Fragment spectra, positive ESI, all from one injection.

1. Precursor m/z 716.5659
- high: 264.268 [C18H34N+]
- mid: 82.065 [C5H8N+]; 252.268 [C17H34N+]; 518.491 [C34H64NO2+]
- low: 536.502 [C34H66NO3+]
Best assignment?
Likely the lipid HexCer 34:1;O3 (C40H77NO9, [M+H]+). Estimated probability 0.71. Elutes at 921 s.

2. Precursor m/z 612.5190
- high: 109.101 [C8H13+]; 173.117 [C9H17O3+]; 275.200 [C18H27O2+]
- mid: 79.054 [C6H7+]; 81.070 [C6H9+]; 83.086 [C6H11+]; 93.070 [C7H9+]; 95.085 [C7H11+]; 105.070 [C8H9+]; 107.086 [C8H11+]; 119.086 [C9H11+]; 121.101 [C9H13+]; 133.101 [C10H13+]; 145.101 [C11H13+]; 155.107 [C9H15O2+]; 277.216 [C18H29O2+]; 295.227 [C18H31O3+]; 447.346
Identity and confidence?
Tentative composition C36H70NO6+. Estimated probability 0.65. Elutes at 847 s.

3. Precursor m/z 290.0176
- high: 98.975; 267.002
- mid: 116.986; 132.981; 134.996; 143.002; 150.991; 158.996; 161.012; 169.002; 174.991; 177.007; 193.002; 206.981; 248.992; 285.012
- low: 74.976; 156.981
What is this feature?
Likely metal adduct ion. Estimated probability 0.70. Elutes at 933 s.

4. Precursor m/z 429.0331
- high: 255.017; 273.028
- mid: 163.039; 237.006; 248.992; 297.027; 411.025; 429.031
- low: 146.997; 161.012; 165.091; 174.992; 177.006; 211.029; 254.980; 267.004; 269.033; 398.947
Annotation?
Likely metal adduct ion. Estimated probability 0.57. Elutes at 947 s.

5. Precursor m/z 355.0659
- high: 163.039 [C9H7O3+]
- mid: 135.044 [C8H7O2+]; 145.028 [C9H5O2+]
- low: 117.033 [C8H5O+]; 355.066 [C15H15O10+ (precursor)]
What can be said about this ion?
Likely formula C15H14O10 ([M+H]+, ion C15H15O10+). Estimated probability 0.72. Elutes at 933 s.
Chance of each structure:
O=C(C=Cc1ccc(O)c(O)c1)OC1C(O)C(=O)OC1C(O)C(=O)O as [M+H]+ (0.08)
2-O-caffeoylglucaric acid, O=C(C=Cc1ccc(O)c(O)c1)OC(C(=O)O)C(O)C(O)C(O)C(=O)O as [M+H-H2O]+ (0.06)
2-caffeoylisocitric acid, O=C(O)CC(C(=O)O)C(OC(=O)C=Cc1ccc(O)c(O)c1)C(=O)O as [M+H]+ (0.05)
O=C(O)CC(CC(=O)O)(OC(=O)C=Cc1ccc(O)c(O)c1)C(=O)O as [M+H]+ (0.04)
not listed (0.77)

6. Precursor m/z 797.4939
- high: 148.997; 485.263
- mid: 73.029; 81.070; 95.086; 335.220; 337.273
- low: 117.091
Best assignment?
By mass alone: 117.091 C6H13O2+, 95.086 C7H11+, 81.070 C6H9+, 73.029 C3H5O2+. Elutes at 857 s.

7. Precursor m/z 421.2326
- high: 421.232 [C18H39NaO7P+ (precursor)]
- mid: 146.982 [C2H5NaO4P+]; 321.143 [C12H27NaO6P+]
- low: 81.070 [C6H9+]; 93.070 [C7H9+]; 95.085 [C7H11+]; 98.984; 107.086 [C8H11+]; 109.064 [C7H9O+]; 109.101 [C8H13+]; 119.086 [C9H11+]; 123.080 [C8H11O+]; 135.080 [C9H11O+]; 135.116 [C10H15+]; 149.097 [C10H13O+]; 183.041; 203.045 [C6H13NaO4P+]; 221.055 [C6H15NaO5P+]
What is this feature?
[M+Na]+ of C18H39O7P, probably Tri(butoxyethyl)phosphate, CCCCOCCOP(=O)(OCCOCCCC)OCCOCCCC. Likely class: Organic phosphoric acids and derivatives. Estimated probability 0.81. Elutes at 746 s.
Chance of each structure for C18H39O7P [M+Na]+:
Tri(butoxyethyl)phosphate, CCCCOCCOP(=O)(OCCOCCCC)OCCOCCCC (0.84)
tris[2-(2-methylpropoxy)ethyl] phosphate, CC(C)COCCOP(=O)(OCCOCC(C)C)OCCOCC(C)C (0.06)
not listed (0.10)

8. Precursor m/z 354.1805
- high: 169.061 [C7H9N2O3+]; 337.178 [C20H23N3O2+•]
- mid: 103.075 [C5H11O2+]; 125.071 [C6H9N2O+]; 141.066 [C6H9N2O2+]; 150.078; 153.066 [C7H9N2O2+]; 198.127 [C14H16N+]; 268.107 [C15H14N3O2+ (loss of C5H10O)]; 281.115 [C16H15N3O2+•]; 282.124 [C16H16N3O2+ (loss of C4H8O)]; 322.156 [C19H20N3O2+ (loss of CH4O)]; 336.169 [C20H22N3O2+ (loss of H2O)]
- low: 93.045 [C5H5N2+]; 95.086 [C7H11+]; 266.093 [C15H12N3O2+ (loss of C5H12O)]; 269.116; 286.118 [C15H16N3O3+ (loss of C5H8)]
Annotation?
Likely formula C20H23N3O3 ([M+H]+, ion C20H24N3O3+). Likely class: Indoles and derivatives. A better scan would help confirm this. Estimated probability 0.89. Elutes at 837 s.
Chance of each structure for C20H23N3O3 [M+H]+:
Astepyrazinoxide, COc1nc(C)c(=O)n(O)c1Cc1c[nH]c2c(CC=C(C)C)cccc12 (0.28)
COc1nc(Cc2c[nH]c3c(CC=C(C)C)cccc23)c(=O)n(O)c1C (0.06)
not listed (0.66)

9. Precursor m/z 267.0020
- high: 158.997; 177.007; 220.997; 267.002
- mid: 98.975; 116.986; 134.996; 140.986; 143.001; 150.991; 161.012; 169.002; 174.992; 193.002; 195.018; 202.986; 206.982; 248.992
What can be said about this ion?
Likely metal adduct ion. Estimated probability 0.85. Elutes at 937 s.

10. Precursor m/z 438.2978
- high: 98.984 [H4O4P+]; 173.021 [C3H10O6P+]
- mid: 71.086 [C5H11+]; 75.044 [C3H7O2+]; 81.070 [C6H9+]; 83.086 [C6H11+]; 95.086 [C7H11+]; 97.101 [C7H13+]; 109.101 [C8H13+]; 111.117 [C8H15+]; 125.133 [C9H17+]; 142.026 [C2H9NO4P+]; 155.010 [C3H8O5P+]; 395.256 [C19H40O6P+ (loss of C2H5N)]; 420.288 [C21H43NO5P+ (loss of H2O)]
- low: 85.101 [C6H13+]; 121.101 [C9H13+]; 124.016 [C2H7NO3P+]
Identity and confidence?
A weak lead: LPE O-16:1, C21H44NO6P, [M+H]+. Estimated probability 0.61. Elutes at 728 s.

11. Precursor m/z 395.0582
- high: 233.027 [C6H10NaO8+]
- mid: 163.039 [C9H7O3+]; 185.021 [C9H6NaO3+]; 395.058 [C15H16NaO11+ (precursor)]
- low: 135.044 [C8H7O2+]; 145.029 [C9H5O2+]; 215.016 [C6H8NaO7+]
Identity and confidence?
Tentatively 2-O-caffeoylglucaric acid, O=C(C=Cc1ccc(O)c(O)c1)OC(C(=O)O)C(O)C(O)C(O)C(=O)O (C15H16O11, [M+Na]+). Likely class: Organooxygen compounds. Estimated probability 0.60. Elutes at 960 s.
Chance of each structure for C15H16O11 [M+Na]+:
2-O-caffeoylglucaric acid, O=C(C=Cc1ccc(O)c(O)c1)OC(C(=O)O)C(O)C(O)C(O)C(=O)O (0.60)
O=C(C=Cc1ccc(O)c(O)c1)OC(=O)C(O)C(O)C(O)C(O)C(=O)O (0.04)
not listed (0.36)

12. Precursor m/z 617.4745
- high: 617.475 [C36H66NaO6+ (precursor)]
- mid: 335.220 [C18H32NaO4+]; 361.235 [C20H34NaO4+]
- low: 73.029 [C3H5O2+]; 81.070 [C6H9+]; 83.086 [C6H11+]; 89.060; 93.070 [C7H9+]; 95.085 [C7H11+]; 107.085 [C8H11+]; 109.101 [C8H13+]; 119.085 [C9H11+]; 121.101 [C9H13+]; 137.060 [C8H9O2+]; 195.099 [C9H16NaO3+]; 343.227
What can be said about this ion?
Likely formula C36H66O6 ([M+Na]+, ion C36H66NaO6+). Estimated probability 0.88. Elutes at 822 s.

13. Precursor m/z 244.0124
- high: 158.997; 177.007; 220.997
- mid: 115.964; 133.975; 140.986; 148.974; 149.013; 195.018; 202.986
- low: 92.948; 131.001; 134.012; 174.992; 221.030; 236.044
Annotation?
Likely metal adduct ion. Estimated probability 0.52. Elutes at 953 s.

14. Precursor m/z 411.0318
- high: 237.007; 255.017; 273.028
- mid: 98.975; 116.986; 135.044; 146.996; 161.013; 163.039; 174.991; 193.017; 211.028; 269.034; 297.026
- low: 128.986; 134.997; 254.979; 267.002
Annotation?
Likely metal adduct ion. Estimated probability 0.57. Elutes at 934 s.

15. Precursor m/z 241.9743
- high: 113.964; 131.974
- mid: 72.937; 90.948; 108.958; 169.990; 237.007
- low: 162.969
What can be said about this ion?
Likely inorganic or metal-containing ion. Estimated probability 0.80. Elutes at 949 s.

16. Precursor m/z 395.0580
- high: 233.027 [C6H10NaO8+]
- mid: 81.070 [C6H9+]; 109.101 [C8H13+]; 163.039 [C9H7O3+]; 185.021 [C9H6NaO3+]; 395.059 [C15H16NaO11+ (precursor)]
- low: 95.086 [C7H11+]; 97.065 [C6H9O+]; 105.070 [C8H9+]; 107.085 [C8H11+]; 109.065 [C7H9O+]; 119.086 [C9H11+]; 121.101 [C9H13+]; 123.080 [C8H11O+]; 123.117; 133.101 [C10H13+]; 135.044 [C8H7O2+]; 145.028 [C9H5O2+]
What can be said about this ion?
Tentatively 2-O-caffeoylglucaric acid, O=C(C=Cc1ccc(O)c(O)c1)OC(C(=O)O)C(O)C(O)C(O)C(=O)O (C15H16O11, [M+Na]+). Likely class: Organooxygen compounds. Estimated probability 0.54. Elutes at 780 s.
Chance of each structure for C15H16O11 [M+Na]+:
2-O-caffeoylglucaric acid, O=C(C=Cc1ccc(O)c(O)c1)OC(C(=O)O)C(O)C(O)C(O)C(=O)O (0.54)
O=C(C=Cc1ccc(O)c(O)c1)OC(=O)C(O)C(O)C(O)C(O)C(=O)O (0.04)
not listed (0.42)

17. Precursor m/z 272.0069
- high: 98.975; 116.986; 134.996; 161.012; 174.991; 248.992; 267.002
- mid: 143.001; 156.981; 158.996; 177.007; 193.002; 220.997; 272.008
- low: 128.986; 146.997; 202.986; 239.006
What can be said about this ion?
Likely metal adduct ion. Estimated probability 0.88. Elutes at 935 s.

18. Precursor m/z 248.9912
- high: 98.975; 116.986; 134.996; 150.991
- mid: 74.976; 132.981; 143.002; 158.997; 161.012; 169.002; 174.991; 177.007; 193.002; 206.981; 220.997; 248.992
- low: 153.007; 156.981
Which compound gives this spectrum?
Reads as calcium adduct ion (CaC6H9O8+). Estimated probability 0.90. Elutes at 947 s.

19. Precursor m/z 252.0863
- high: 120.081 [C8H10N+ phenylalanine immonium]; 206.081 [C11H12NO3+ (loss of CH2O2)]
- mid: 104.107; 146.060 [C9H8NO+]; 188.071 [C11H10NO2+ (loss of CH2O2 + H2O)]
- low: 118.065 [C8H8N+]
Identity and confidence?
[M+H]+ of C12H13NO5, probably n-carboxyacetyl-d-phenylalanine, O=C(O)CC(=O)NC(Cc1ccccc1)C(=O)O. Estimated probability 0.75. Elutes at 936 s.
Chance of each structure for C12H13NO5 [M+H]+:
n-carboxyacetyl-d-phenylalanine, O=C(O)CC(=O)NC(Cc1ccccc1)C(=O)O (0.75)
not listed (0.25)

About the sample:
Source: Solanum lycopersicum
MS platform: Q Exactive
Study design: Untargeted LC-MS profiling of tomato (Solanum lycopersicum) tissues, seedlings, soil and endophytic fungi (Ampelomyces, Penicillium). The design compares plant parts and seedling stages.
Run details: method: Scherzo column, positive ESI, Q Exactive; time: 3 days post planting; extract: methanol-water (1:1); material: Seedling
Data set: Tomato Endophyte Positive Mode
Tags: Tomato, Endophyte
